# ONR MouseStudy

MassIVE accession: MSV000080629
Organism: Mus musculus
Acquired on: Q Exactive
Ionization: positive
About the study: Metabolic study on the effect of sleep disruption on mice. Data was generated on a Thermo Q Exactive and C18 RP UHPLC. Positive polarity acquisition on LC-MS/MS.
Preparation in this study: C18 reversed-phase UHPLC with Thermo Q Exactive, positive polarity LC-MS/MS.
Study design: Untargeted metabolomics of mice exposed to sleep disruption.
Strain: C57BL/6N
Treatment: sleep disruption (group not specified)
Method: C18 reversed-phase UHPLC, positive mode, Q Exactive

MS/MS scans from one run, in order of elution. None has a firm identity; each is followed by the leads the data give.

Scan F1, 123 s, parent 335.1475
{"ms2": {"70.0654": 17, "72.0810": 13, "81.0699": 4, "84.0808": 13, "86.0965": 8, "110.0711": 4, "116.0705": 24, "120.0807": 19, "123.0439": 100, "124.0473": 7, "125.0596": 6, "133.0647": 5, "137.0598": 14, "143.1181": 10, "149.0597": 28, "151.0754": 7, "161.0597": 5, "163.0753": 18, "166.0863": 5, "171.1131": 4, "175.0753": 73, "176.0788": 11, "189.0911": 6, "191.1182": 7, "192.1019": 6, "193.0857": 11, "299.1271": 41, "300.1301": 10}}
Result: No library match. No formula scored well. Precursor loses 2 H2O to 299.1271. Small ions: 120.0807 C8H10N+, 116.0705 C5H10NO2+, 86.0965 C5H12N+, 84.0808 C5H10N+, 72.0810 C4H10N+, 70.0654 C4H8N+. Often a marker: 120.0807 (phenylalanine immonium), 70.0654 (proline immonium); isomers are possible.

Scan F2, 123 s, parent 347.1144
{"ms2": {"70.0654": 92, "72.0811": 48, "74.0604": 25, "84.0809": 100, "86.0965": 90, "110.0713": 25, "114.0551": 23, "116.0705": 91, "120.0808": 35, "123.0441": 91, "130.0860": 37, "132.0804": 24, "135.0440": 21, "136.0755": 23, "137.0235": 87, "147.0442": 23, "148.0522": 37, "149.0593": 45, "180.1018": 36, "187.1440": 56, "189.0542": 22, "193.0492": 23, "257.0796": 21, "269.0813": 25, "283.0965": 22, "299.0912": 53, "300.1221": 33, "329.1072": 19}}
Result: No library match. Tentative formulas, best first: C19H15N4O3+, score 0.18. Small ions: 132.0804 C9H10N+, 120.0808 C8H10N+, 116.0705 C5H10NO2+, 114.0551 C5H8NO2+, 86.0965 C5H12N+, 84.0809 C5H10N+, 74.0604 C3H8NO+, 72.0811 C4H10N+, 70.0654 C4H8N+. Often a marker: 120.0808 (phenylalanine immonium), 86.0965 (leucine or isoleucine immonium), 84.0809 (lysine or pipecolate immonium); isomers are possible.

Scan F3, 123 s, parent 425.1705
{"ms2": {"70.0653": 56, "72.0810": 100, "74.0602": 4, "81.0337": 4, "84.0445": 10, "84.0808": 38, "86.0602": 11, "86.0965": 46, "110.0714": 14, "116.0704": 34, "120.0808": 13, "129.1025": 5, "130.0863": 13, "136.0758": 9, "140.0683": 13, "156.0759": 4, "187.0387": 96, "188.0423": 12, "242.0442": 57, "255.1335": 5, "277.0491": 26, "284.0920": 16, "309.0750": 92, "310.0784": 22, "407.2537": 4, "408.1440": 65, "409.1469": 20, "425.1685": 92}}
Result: Ion C23H25N2O6+, likely [M+H]+ of C23H24N2O6; structure open. This scan alone may not settle the call. Estimated probability 0.78.
Peaks:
m/z 425.1685 C23H25N2O6+ (precursor)
m/z 408.1440 C23H22NO6+ (NH3 lost)
m/z 309.0750 C18H13O5+ (C5H12N2O lost)
m/z 284.0920 C16H14NO4+ (C7H11NO2 lost)
m/z 277.0491 C17H9O4+ (C6H16N2O2 lost)
m/z 255.1335 C12H19N2O4+ (C11H6O2 lost)
m/z 242.0442 C13H8NO4+ (C10H17NO2 lost)
m/z 187.0387 C11H7O3+
m/z 136.0758 C8H10NO+
m/z 130.0863 C6H12NO2+
m/z 129.1025 C6H13N2O+
m/z 120.0808 C8H10N+
m/z 116.0704 C5H10NO2+
m/z 86.0965 C5H12N+
m/z 86.0602 C4H8NO+
m/z 84.0808 C5H10N+
m/z 84.0445 C4H6NO+
m/z 81.0337 C5H5O+
m/z 74.0602 C3H8NO+
m/z 72.0810 C4H10N+
m/z 70.0653 C4H8N+

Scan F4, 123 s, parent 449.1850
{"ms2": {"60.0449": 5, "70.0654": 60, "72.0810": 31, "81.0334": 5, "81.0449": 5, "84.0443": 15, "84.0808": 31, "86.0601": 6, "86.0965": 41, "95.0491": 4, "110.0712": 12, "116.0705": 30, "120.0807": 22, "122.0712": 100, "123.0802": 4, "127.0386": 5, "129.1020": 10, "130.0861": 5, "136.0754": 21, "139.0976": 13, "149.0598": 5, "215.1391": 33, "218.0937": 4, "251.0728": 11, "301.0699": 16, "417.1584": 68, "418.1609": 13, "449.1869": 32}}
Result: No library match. Tentative formulas, best first: C21H29N4O5S+, score 0.13. Precursor loses CH4O to 417.1584. Small ions: 120.0807 C8H10N+, 116.0705 C5H10NO2+, 86.0965 C5H12N+, 86.0601 C4H8NO+, 84.0808 C5H10N+, 84.0443 C4H6NO+, 72.0810 C4H10N+, 70.0654 C4H8N+. Often a marker: 120.0807 (phenylalanine immonium), 86.0965 (leucine or isoleucine immonium), 84.0808 (lysine or pipecolate immonium); isomers are possible.

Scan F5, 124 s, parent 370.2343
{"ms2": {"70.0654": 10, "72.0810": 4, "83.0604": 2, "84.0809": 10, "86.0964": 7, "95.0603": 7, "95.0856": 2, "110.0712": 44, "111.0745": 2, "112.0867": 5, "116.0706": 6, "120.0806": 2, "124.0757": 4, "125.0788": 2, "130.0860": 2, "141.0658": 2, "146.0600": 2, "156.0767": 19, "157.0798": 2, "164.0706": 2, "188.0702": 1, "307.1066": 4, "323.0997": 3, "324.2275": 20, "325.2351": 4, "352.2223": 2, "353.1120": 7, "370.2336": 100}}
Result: Best ion formula, uncertain: C18H32N3O5+. This scan alone may not settle the call. Estimated probability 0.78.
Peaks:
m/z 370.2336 C18H32N3O5+ (precursor)
m/z 352.2223 C18H30N3O4+ (H2O lost)
m/z 324.2275 C17H30N3O3+ (CH2O2 lost)
m/z 156.0767 C6H10N3O2+
m/z 146.0600 C9H8NO+
m/z 141.0658 C6H9N2O2+
m/z 130.0860 C6H12NO2+
m/z 124.0757 C7H10NO+
m/z 120.0806 C8H10N+
m/z 116.0706 C5H10NO2+
m/z 112.0867 C5H10N3+
m/z 110.0712 C5H8N3+
m/z 95.0856 C7H11+
m/z 95.0603 C5H7N2+
m/z 86.0964 C5H12N+
m/z 84.0809 C5H10N+
m/z 83.0604 C4H7N2+
m/z 72.0810 C4H10N+
m/z 70.0654 C4H8N+

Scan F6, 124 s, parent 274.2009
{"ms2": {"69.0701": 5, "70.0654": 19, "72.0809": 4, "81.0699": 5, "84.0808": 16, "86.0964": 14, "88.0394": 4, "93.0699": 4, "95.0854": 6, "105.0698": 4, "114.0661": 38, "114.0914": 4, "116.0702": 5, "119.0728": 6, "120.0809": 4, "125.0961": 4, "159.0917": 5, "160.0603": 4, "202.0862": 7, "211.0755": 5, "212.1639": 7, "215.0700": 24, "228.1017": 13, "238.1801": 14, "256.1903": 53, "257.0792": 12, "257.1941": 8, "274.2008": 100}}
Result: Ion C14H28NO4+, likely [M+H]+ of C14H27NO4; structure open. Estimated probability 0.74.
Peaks:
m/z 274.2008 C14H28NO4+ (precursor)
m/z 256.1903 C14H26NO3+ (H2O lost)
m/z 238.1801 C14H24NO2+ (2 H2O lost)
m/z 212.1639 C12H22NO2+ (C2H6O2 lost)
m/z 160.0603 C6H10NO4+ (C8H18 lost)
m/z 125.0961 C8H13O+ (C6H15NO3 lost)
m/z 120.0809 C8H10N+ (C6H18O4 lost)
m/z 119.0728 C8H9N+•
m/z 114.0914 C6H12NO+ (C8H16O3 lost)
m/z 105.0698 C8H9+ (C6H19NO4 lost)
m/z 95.0854 C7H11+ (C7H17NO4 lost)
m/z 93.0699 C7H9+ (C7H19NO4 lost)
m/z 88.0394 C3H6NO2+ (C11H22O2 lost)
m/z 86.0964 C5H12N+ (C9H16O4 lost)
m/z 84.0808 C5H10N+ (C9H18O4 lost)
m/z 81.0699 C6H9+ (C8H19NO4 lost)
m/z 72.0809 C4H10N+
m/z 70.0654 C4H8N+
m/z 69.0701 C5H9+

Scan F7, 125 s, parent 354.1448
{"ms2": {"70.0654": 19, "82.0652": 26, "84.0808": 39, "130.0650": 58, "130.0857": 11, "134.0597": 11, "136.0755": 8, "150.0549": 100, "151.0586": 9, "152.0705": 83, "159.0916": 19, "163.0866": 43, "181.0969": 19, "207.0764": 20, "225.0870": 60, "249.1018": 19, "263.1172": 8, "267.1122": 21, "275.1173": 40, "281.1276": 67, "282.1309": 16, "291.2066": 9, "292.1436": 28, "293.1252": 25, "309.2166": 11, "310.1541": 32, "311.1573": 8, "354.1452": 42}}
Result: Ion C19H20N3O4+, likely [M+H]+ of C19H19N3O4; structure open. Estimated probability 0.85.
Ranked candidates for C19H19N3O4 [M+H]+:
Cc1ncc(CO)c(C2NC(C(=O)O)Cc3c2[nH]c2ccccc32)c1O: 0.46
Cc1ncc(CO)c(C=NC(Cc2c[nH]c3ccccc23)C(=O)O)c1O: 0.09
O=C(O)C1=CC(=CC=NC(Cc2c[nH]c3ccccc23)C(=O)O)CCN1: 0.03
none of these: 0.42
Peaks:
m/z 354.1452 C19H20N3O4+ (precursor)
m/z 310.1541 C18H20N3O2+ (CO2 lost)
m/z 292.1436 C18H18N3O+ (CH2O3 lost)
m/z 281.1276 C17H17N2O2+ (C2H3NO2 lost)
m/z 275.1173 C18H15N2O+ (CH5NO3 lost)
m/z 267.1122 C16H15N2O2+ (C3H5NO2 lost)
m/z 263.1172 C17H15N2O+ (C2H5NO3 lost)
m/z 249.1018 C16H13N2O+ (C3H7NO3 lost)
m/z 225.0870 C10H13N2O4+ (C9H7N lost)
m/z 207.0764 C10H11N2O3+ (C9H9NO lost)
m/z 181.0969 C9H13N2O2+ (C10H7NO2 lost)
m/z 163.0866 C9H11N2O+ (C10H9NO3 lost)
m/z 159.0916 C10H11N2+ (C9H9NO4 lost)
m/z 152.0705 C8H10NO2+
m/z 150.0549 C8H8NO2+
m/z 136.0755 C8H10NO+
m/z 134.0597 C8H8NO+
m/z 130.0857 C6H12NO2+
m/z 130.0650 C9H8N+
m/z 84.0808 C5H10N+
m/z 82.0652 C5H8N+
m/z 70.0654 C4H8N+

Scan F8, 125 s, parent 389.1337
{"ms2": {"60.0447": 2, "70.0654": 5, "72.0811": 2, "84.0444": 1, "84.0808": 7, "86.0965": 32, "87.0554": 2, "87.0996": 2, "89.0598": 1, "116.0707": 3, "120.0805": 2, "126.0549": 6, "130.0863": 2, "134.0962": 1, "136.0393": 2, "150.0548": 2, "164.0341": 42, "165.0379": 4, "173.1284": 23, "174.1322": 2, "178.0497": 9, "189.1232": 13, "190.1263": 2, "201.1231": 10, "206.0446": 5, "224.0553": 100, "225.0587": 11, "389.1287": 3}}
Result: Ion C19H21N2O7+, likely [M+H]+ of C19H20N2O7; structure open. This scan alone may not settle the call. Estimated probability 0.86.
Peaks:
m/z 224.0553 C10H10NO5+ (C9H11NO2 lost)
m/z 206.0446 C10H8NO4+ (C9H13NO3 lost)
m/z 178.0497 C9H8NO3+
m/z 164.0341 C8H6NO3+
m/z 126.0549 C6H8NO2+
m/z 86.0965 C5H12N+
m/z 84.0808 C5H10N+
m/z 70.0654 C4H8N+

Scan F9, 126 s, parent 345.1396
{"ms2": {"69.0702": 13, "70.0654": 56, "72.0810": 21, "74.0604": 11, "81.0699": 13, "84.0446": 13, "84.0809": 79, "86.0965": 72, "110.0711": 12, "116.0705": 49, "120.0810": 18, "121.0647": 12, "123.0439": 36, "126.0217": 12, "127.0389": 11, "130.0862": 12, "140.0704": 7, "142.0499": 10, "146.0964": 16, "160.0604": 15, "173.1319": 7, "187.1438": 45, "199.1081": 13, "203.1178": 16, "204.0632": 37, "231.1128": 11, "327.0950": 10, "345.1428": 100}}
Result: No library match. Tentative formulas, best first: C13H21N4O7+, score 0.11. Small ions: 146.0964 C10H12N+, 142.0499 C6H8NO3+, 120.0810 C8H10N+, 116.0705 C5H10NO2+, 86.0965 C5H12N+, 84.0809 C5H10N+, 84.0446 C4H6NO+, 81.0699 C6H9+, 74.0604 C3H8NO+, 72.0810 C4H10N+, 70.0654 C4H8N+, 69.0702 C5H9+. Often a marker: 120.0810 (phenylalanine immonium), 86.0965 (leucine or isoleucine immonium), 84.0809 (lysine or pipecolate immonium); isomers are possible.

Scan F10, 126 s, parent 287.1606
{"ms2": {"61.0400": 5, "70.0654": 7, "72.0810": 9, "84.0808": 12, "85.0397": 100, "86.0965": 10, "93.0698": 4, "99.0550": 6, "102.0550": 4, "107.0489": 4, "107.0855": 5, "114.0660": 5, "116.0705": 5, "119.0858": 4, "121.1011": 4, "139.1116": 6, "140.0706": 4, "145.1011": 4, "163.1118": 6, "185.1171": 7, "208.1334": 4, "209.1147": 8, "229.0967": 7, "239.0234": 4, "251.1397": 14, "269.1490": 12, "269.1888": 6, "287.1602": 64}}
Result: Best ion formula, uncertain: C13H23N2O5+. Estimated probability 0.72.
Peaks:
m/z 287.1602 C13H23N2O5+ (precursor)
m/z 269.1490 C13H21N2O4+ (H2O lost)
m/z 251.1397 C13H19N2O3+ (2 H2O lost)
m/z 208.1334 C12H18NO2+ (CH5NO3 lost)
m/z 185.1171 C10H17O3+ (C3H6N2O2 lost)
m/z 163.1118 C11H15O+ (C2H8N2O4 lost)
m/z 139.1116 C9H15O+ (C4H8N2O4 lost)
m/z 119.0858 C9H11+ (C4H12N2O5 lost)
m/z 116.0705 C5H10NO2+ (C8H13NO3 lost)
m/z 107.0855 C8H11+ (C5H12N2O5 lost)
m/z 107.0489 C7H7O+ (C6H16N2O4 lost)
m/z 99.0550 C4H7N2O+ (C9H16O4 lost)
m/z 86.0965 C5H12N+
m/z 85.0397 C3H5N2O+
m/z 84.0808 C5H10N+
m/z 72.0810 C4H10N+
m/z 70.0654 C4H8N+

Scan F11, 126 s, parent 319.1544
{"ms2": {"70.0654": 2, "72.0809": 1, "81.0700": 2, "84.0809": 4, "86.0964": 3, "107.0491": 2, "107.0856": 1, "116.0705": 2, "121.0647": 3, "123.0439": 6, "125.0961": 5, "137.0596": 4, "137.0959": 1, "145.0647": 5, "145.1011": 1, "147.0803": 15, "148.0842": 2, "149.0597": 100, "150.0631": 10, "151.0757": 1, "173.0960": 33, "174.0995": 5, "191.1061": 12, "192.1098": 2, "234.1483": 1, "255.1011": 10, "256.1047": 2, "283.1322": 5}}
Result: Best ion formula, uncertain: C18H23O5+. Estimated probability 0.70.
Peaks:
m/z 283.1322 C18H19O3+ (2 H2O lost)
m/z 255.1011 C16H15O3+ (C2H8O2 lost)
m/z 191.1061 C12H15O2+ (C6H8O3 lost)
m/z 173.0960 C12H13O+ (C6H10O4 lost)
m/z 149.0597 C9H9O2+ (C9H14O3 lost)
m/z 147.0803 C10H11O+ (C8H12O4 lost)
m/z 145.0647 C10H9O+ (C8H14O4 lost)
m/z 137.0596 C8H9O2+ (C10H14O3 lost)
m/z 125.0961 C8H13O+ (C10H10O4 lost)
m/z 123.0439 C7H7O2+ (C11H16O3 lost)

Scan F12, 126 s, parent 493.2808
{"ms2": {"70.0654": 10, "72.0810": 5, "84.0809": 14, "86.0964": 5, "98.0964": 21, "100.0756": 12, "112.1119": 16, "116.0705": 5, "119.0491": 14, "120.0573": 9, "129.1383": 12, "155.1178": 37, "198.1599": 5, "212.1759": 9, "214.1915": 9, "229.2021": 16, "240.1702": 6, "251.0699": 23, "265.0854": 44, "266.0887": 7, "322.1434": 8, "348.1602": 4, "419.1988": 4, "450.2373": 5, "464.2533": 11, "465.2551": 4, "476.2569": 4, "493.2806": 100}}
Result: Tentatively O=C1C2c3cc(ccc3OC2c2ccc(O)cc2)C2CC(O)=NCCCN1CCCCNCCCN2 or a related isomer (C28H36N4O4, [M+H]+). Estimated probability 0.51.
Ranked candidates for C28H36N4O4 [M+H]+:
O=C1C2c3cc(ccc3OC2c2ccc(O)cc2)C2CC(O)=NCCCN1CCCCNCCCN2: 0.35
O=C1CC2NCCCNCCCCN(CCCN1)C(=O)C=Cc1ccc(O)c(c1)Oc1ccc2cc1: 0.12
O=C1CC2NCCCNCCCCN(CCCN1)C(=O)C1c3c(cccc32)OC1c1ccc(O)cc1: 0.11
O=C1CC2NCCCCNCCCN(CCCN1)C(=O)C1c3cc2ccc3OC1c1ccc(O)cc1: 0.06
none of these: 0.36
Peaks:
m/z 493.2806 C28H37N4O4+ (precursor)
m/z 476.2569 C28H34N3O4+ (NH3 lost)
m/z 464.2533 C27H34N3O4+ (CH3N lost)
m/z 450.2373 C26H32N3O4+ (C2H5N lost)
m/z 419.1988 C25H27N2O4+ (C3H10N2 lost)
m/z 348.1602 C22H22NO3+ (C6H15N3O lost)
m/z 322.1434 C20H20NO3+ (C8H17N3O lost)
m/z 265.0854 C17H13O3+
m/z 251.0699 C16H11O3+
m/z 240.1702 C12H22N3O2+
m/z 229.2021 C11H25N4O+
m/z 214.1915 C11H24N3O+
m/z 212.1759 C11H22N3O+
m/z 198.1599 C10H20N3O+
m/z 155.1178 C8H15N2O+
m/z 129.1383 C7H17N2+
m/z 120.0573 C8H8O+•
m/z 119.0491 C8H7O+
m/z 116.0705 C5H10NO2+
m/z 112.1119 C7H14N+
m/z 100.0756 C5H10NO+
m/z 98.0964 C6H12N+
m/z 86.0964 C5H12N+
m/z 84.0809 C5H10N+
m/z 72.0810 C4H10N+
m/z 70.0654 C4H8N+

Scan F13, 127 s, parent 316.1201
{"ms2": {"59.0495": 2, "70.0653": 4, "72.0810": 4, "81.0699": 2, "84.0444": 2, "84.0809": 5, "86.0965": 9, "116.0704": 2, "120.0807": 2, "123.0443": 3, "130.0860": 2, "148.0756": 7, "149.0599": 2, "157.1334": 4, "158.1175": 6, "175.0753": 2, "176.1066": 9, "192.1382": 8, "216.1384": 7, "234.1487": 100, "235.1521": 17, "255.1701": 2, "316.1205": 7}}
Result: Best ion formula, uncertain: C14H22NO5S+. Estimated probability 0.58.
Peaks:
m/z 316.1205 C14H22NO5S+ (precursor)
m/z 234.1487 C14H20NO2+ (H2O3S lost)
m/z 216.1384 C14H18NO+ (H4O4S lost)
m/z 192.1382 C12H18NO+ (C2H4O4S lost)
m/z 176.1066 C11H14NO+ (C3H8O4S lost)
m/z 158.1175 C8H16NO2+ (C6H6O3S lost)
m/z 148.0756 C9H10NO+ (C5H12O4S lost)
m/z 86.0965 C5H12N+
m/z 84.0809 C5H10N+
m/z 72.0810 C4H10N+
m/z 70.0653 C4H8N+

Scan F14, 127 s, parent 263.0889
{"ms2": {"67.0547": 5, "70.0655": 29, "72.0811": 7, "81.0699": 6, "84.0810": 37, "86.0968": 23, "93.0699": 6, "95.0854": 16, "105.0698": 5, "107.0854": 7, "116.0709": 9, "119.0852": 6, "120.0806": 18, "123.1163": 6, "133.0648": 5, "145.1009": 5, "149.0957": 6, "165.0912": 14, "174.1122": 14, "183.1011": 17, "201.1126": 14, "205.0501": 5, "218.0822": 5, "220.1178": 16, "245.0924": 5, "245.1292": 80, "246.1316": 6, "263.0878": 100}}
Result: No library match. No formula scored well. Small ions: 123.1163 C9H15+, 120.0806 C8H10N+, 119.0852 C9H11+, 116.0709 C5H10NO2+, 107.0854 C8H11+, 105.0698 C8H9+, 95.0854 C7H11+, 93.0699 C7H9+, 86.0968 C5H12N+, 84.0810 C5H10N+, 81.0699 C6H9+, 72.0811 C4H10N+, 70.0655 C4H8N+, 67.0547 C5H7+. Often a marker: 120.0806 (phenylalanine immonium), 86.0968 (leucine or isoleucine immonium), 84.0810 (lysine or pipecolate immonium); isomers are possible.

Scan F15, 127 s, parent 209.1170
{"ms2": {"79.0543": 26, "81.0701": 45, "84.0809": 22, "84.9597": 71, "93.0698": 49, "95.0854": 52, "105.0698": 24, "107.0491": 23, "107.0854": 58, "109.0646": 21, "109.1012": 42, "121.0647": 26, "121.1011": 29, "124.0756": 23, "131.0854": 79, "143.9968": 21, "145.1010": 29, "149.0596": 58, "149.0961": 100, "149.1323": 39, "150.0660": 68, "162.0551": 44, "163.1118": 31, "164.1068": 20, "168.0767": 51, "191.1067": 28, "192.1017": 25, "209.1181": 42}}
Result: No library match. No formula scored well. Precursor loses H2O to 191.1067, CH2O2 to 163.1118, C2H4O2 to 149.0961, CH2O2 + H2O to 145.1010. Small ions: 149.1323 C11H17+, 145.1010 C11H13+, 131.0854 C10H11+, 109.1012 C8H13+, 107.0854 C8H11+, 105.0698 C8H9+, 95.0854 C7H11+, 93.0698 C7H9+, 84.0809 C5H10N+, 81.0701 C6H9+, 79.0543 C6H7+. Often a marker: 84.0809 (lysine or pipecolate immonium); isomers are possible.

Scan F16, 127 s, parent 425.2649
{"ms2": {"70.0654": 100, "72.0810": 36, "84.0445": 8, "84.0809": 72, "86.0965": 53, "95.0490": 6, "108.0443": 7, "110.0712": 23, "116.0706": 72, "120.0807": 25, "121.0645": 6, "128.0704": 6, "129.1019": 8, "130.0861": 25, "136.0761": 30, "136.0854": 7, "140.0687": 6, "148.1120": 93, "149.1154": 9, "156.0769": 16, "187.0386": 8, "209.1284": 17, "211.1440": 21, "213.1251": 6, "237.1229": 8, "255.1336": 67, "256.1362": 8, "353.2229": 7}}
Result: Ion C22H37N2O6+, likely [M+H]+ of C22H36N2O6; structure open. This scan alone may not settle the call. Estimated probability 0.71.
Peaks:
m/z 353.2229 C22H29N2O2+ (H8O4 lost)
m/z 255.1336 C12H19N2O4+ (C10H18O2 lost)
m/z 237.1229 C12H17N2O3+ (C10H20O3 lost)
m/z 211.1440 C11H19N2O2+
m/z 209.1284 C11H17N2O2+
m/z 187.0386 C11H7O3+
m/z 148.1120 C10H14N+
m/z 136.0761 C8H10NO+
m/z 130.0861 C6H12NO2+
m/z 129.1019 C6H13N2O+
m/z 128.0704 C6H10NO2+
m/z 121.0645 C8H9O+
m/z 120.0807 C8H10N+
m/z 116.0706 C5H10NO2+
m/z 108.0443 C6H6NO+
m/z 95.0490 C6H7O+
m/z 86.0965 C5H12N+
m/z 84.0809 C5H10N+
m/z 84.0445 C4H6NO+
m/z 72.0810 C4H10N+
m/z 70.0654 C4H8N+

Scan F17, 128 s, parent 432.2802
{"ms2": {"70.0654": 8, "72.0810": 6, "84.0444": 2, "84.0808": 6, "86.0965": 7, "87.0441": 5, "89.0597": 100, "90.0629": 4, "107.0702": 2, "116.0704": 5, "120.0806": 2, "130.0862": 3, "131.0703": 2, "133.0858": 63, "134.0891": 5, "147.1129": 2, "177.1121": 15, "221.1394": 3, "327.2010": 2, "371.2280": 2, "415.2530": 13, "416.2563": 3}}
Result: Likely Nonaethylene glycol, OCCOCCOCCOCCOCCOCCOCCOCCOCCO (C18H38O10, [M+NH4]+). Estimated probability 0.86.
Ranked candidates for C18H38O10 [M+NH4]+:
Nonaethylene glycol, OCCOCCOCCOCCOCCOCCOCCOCCOCCO: 0.86
none of these: 0.14
Peaks:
m/z 415.2530 C18H39O10+ (NH3 lost)
m/z 177.1121 C8H17O4+ (*CCOCCOCCOCCO)
m/z 89.0597 C4H9O2+ (*CCOCCO)
m/z 87.0441 C4H7O2+

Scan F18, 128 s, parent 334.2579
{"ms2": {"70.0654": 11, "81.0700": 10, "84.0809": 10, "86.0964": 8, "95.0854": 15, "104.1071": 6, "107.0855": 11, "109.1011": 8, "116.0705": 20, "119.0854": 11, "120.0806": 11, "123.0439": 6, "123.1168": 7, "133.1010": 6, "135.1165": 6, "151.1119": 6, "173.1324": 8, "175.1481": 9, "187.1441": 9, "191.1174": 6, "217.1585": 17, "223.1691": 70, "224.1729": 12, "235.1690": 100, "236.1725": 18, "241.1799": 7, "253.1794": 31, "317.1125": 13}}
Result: Best ion formula, uncertain: C17H36NO5+. Estimated probability 0.78.
Peaks:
m/z 253.1794 C15H25O3+ (C2H11NO2 lost)
m/z 241.1799 C14H25O3+ (C3H11NO2 lost)
m/z 235.1690 C15H23O2+ (C2H13NO3 lost)
m/z 223.1691 C14H23O2+ (C3H13NO3 lost)
m/z 217.1585 C15H21O+ (C2H15NO4 lost)
m/z 175.1481 C13H19+ (C4H17NO5 lost)
m/z 173.1324 C13H17+ (C4H19NO5 lost)
m/z 151.1119 C10H15O+ (C7H21NO4 lost)
m/z 135.1165 C10H15+ (C7H21NO5 lost)
m/z 123.1168 C9H15+
m/z 123.0439 C7H7O2+
m/z 119.0854 C9H11+
m/z 109.1011 C8H13+
m/z 107.0855 C8H11+
m/z 95.0854 C7H11+
m/z 81.0700 C6H9+

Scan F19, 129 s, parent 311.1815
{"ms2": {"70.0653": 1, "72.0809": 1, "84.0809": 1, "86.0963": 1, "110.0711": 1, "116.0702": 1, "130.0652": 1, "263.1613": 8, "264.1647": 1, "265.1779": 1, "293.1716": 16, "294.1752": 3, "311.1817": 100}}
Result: Best ion formula, uncertain: C15H28NaO5+. Estimated probability 0.58.
Peaks:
m/z 311.1817 C15H28NaO5+ (precursor)
m/z 293.1716 C15H26NaO4+ (H2O lost)
m/z 263.1613 C14H24NaO3+ (CH4O2 lost)
